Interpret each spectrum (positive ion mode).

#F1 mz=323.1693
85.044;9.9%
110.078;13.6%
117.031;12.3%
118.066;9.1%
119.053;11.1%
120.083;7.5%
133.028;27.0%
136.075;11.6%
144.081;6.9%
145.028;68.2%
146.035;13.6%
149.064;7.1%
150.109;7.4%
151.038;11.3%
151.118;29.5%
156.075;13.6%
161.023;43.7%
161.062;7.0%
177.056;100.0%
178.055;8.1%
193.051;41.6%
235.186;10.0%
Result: Small ions: 118.066 C8H8N+. It comes off at 182 s.

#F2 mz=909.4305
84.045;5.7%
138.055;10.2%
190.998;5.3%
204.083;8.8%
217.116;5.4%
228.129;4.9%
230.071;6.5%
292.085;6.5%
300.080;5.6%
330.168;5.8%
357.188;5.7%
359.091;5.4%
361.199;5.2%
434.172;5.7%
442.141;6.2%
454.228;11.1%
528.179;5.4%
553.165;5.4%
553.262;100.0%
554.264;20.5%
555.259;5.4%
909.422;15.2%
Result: Small ions: 138.055 C7H8NO2+, 84.045 C4H6NO+. It comes off at 184 s.

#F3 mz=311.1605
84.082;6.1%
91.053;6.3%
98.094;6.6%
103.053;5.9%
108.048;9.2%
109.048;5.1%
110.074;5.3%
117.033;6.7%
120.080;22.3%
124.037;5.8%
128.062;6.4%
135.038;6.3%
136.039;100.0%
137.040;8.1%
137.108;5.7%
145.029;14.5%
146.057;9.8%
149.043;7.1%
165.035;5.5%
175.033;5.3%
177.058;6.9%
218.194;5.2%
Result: Small ions: 137.108 C8H13N2+, 120.080 C8H10N+. It comes off at 191 s.

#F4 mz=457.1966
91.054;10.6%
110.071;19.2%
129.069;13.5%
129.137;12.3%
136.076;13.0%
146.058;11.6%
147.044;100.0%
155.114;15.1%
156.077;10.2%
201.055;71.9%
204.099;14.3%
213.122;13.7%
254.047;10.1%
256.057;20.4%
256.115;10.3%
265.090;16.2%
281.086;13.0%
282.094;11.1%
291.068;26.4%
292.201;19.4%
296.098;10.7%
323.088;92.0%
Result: Best ion formula, uncertain: C24H29N2O7+. Estimated probability 0.66. It comes off at 195 s.
Peak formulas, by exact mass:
- 323.088: C14H15N2O7+
- 296.098: C13H16N2O6+•
- 256.057: C11H12O7+•
- 201.055: C12H9O3+
- 147.044: C9H7O2+
- 136.076: C8H10NO+
- 129.069: C10H9+
- 91.054: C7H7+

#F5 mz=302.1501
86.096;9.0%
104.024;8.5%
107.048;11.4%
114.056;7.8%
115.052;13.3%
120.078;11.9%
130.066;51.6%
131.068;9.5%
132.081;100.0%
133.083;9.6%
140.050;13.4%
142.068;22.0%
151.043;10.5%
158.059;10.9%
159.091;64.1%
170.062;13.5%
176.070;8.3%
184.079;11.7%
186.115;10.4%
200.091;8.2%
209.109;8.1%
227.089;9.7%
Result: Small ions: 159.091 C10H11N2+, 140.050 C10H6N+, 132.081 C9H10N+, 86.096 C5H12N+. It comes off at 200 s.

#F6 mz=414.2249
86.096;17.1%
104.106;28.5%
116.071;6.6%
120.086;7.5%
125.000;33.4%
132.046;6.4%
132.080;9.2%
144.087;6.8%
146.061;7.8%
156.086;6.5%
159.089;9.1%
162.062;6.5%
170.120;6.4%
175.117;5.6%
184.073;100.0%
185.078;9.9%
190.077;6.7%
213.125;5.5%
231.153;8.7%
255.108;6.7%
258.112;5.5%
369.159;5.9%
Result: A weak lead: LPC 9:0;O, C17H36NO8P, [M+H]+. Estimated probability 0.76. It comes off at 202 s.
Peak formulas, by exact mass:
- 213.125: C8H22O4P+
- 184.073: C5H15NO4P+
- 146.061: C9H8NO+
- 132.080: C9H10N+
- 125.000: C2H6O4P+
- 116.071: C5H10NO2+
- 104.106: C5H14NO+
- 86.096: C5H12N+

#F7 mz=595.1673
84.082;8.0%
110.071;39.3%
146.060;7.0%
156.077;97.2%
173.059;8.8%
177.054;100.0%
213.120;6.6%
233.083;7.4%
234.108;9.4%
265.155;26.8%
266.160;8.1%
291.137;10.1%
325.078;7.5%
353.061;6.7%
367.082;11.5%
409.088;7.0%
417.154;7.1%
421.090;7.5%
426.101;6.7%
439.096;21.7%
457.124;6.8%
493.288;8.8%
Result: Small ions: 110.071 C5H8N3+. It comes off at 205 s.

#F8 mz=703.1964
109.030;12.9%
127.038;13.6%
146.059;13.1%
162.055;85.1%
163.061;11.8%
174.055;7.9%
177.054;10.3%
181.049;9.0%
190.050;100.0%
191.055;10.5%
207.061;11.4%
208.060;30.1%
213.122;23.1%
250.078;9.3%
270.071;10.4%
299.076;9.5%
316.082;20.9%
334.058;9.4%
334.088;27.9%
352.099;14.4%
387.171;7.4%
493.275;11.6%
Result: Formula candidates: C30H35ClF3N4O10+ (100% of fragment height). The first would be C30H34ClF3N4O10 as [M+H]+. Under C30H35ClF3N4O10+: assigned ions: 208.060 C10H10NO4+, 174.055 C10H8NO2+, 162.055 C9H8NO2+, 146.059 C9H8NO+, 109.030 C3H6FO3+. It comes off at 207 s.

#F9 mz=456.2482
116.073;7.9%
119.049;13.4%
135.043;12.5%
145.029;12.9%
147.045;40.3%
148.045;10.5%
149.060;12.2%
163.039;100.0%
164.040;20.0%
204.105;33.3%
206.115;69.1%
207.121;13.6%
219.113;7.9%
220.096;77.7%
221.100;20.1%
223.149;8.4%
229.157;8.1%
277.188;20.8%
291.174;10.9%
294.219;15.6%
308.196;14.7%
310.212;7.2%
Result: Likely formula C25H33N3O5 ([M+H]+, ion C25H34N3O5+). Estimated probability 0.89. It comes off at 210 s.
Possible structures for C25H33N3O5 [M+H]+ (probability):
- 0.14 O=C(C=Cc1ccc(O)c(O)c1)NCCCNCCCCNC(=O)CCc1ccc(O)cc1 (in silico)
- 0.06 O=C(C=Cc1ccc(O)c(O)c1)NCCCCNCCCNC(=O)CCc1ccc(O)cc1 (in silico)
- 0.80 not listed
Peak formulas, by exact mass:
- 310.212: C16H28N3O3+
- 308.196: C16H26N3O3+
- 294.219: C18H30O3+•
- 291.174: C21H23O+
- 220.096: C12H14NO3+
- 219.113: C12H15N2O2+
- 163.039: C9H7O3+
- 149.060: C9H9O2+
- 135.043: C8H7O2+
- 119.049: C8H7O+

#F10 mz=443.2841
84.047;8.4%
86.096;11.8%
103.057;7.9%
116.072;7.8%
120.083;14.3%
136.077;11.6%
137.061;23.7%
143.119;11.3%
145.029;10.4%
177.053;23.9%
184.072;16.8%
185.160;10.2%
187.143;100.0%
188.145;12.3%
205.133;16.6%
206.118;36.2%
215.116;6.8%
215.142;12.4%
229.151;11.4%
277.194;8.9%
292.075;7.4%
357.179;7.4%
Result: Best ion formula, uncertain: C21H39N4O6+. A better scan would help confirm this. Estimated probability 0.69. It comes off at 212 s.
Peak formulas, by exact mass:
- 215.142: C15H19O+
- 205.133: C12H17N2O+
- 187.143: C9H19N2O2+
- 184.072: C7H10N3O3+
- 177.053: C8H7N3O2+•
- 143.119: C7H15N2O+
- 86.096: C5H12N+

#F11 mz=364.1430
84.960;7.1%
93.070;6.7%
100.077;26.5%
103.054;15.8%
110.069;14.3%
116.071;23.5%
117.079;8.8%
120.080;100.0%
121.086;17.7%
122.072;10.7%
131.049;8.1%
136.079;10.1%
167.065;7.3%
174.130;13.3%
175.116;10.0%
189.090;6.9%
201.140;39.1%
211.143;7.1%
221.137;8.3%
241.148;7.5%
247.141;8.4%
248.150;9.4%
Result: Small ions: 120.080 C8H10N+, 116.071 C5H10NO2+, 103.054 C8H7+, 93.070 C7H9+. It comes off at 212 s.

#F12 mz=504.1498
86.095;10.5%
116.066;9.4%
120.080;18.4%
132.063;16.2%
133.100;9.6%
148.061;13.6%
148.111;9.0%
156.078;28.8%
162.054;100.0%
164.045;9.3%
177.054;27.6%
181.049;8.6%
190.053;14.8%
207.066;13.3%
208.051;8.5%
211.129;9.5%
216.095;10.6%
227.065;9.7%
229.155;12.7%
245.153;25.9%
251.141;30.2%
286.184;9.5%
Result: Small ions: 133.100 C10H13+, 120.080 C8H10N+. It comes off at 219 s.

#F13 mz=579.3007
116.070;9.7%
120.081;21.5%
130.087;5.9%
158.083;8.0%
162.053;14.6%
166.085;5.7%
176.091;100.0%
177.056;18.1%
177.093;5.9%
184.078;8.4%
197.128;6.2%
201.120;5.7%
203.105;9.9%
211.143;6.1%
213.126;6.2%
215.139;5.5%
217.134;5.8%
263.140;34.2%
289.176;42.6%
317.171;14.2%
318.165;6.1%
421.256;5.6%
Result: Small ions: 120.081 C8H10N+, 116.070 C5H10NO2+. It comes off at 222 s.

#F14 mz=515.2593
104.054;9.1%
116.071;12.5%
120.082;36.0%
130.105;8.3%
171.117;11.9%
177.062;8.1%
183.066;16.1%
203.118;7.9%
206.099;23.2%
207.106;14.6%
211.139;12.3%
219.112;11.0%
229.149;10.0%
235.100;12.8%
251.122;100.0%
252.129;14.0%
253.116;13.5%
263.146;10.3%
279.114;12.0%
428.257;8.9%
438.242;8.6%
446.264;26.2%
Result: Small ions: 171.117 C13H15+, 116.071 C5H10NO2+. It comes off at 227 s.

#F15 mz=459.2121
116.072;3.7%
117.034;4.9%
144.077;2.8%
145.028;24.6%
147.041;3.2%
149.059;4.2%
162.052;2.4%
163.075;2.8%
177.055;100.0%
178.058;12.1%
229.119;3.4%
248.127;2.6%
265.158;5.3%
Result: Best ion formula, uncertain: C24H31N2O7+. Estimated probability 0.50. It comes off at 227 s.
Peak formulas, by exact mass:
- 265.158: C19H21O+
- 177.055: C10H9O3+
- 149.059: C9H9O2+
- 145.028: C9H5O2+

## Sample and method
Organism or sample type: Mus musculus
Instrument: maXis
Study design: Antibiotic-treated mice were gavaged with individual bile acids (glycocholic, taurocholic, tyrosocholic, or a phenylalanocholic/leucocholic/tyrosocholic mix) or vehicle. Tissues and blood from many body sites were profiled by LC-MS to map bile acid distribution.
This injection: treatment: gavage of Glycocholic acid; background: antibiotic treated (ampicillin, vancomycin, neomycin, metronidazole); health: healthy; extract: methanol-water (7:3); material: feces; method: C18 reverse phase, ESI positive, maXis Impact HD
Project: Antibiotic Mice All Tissue
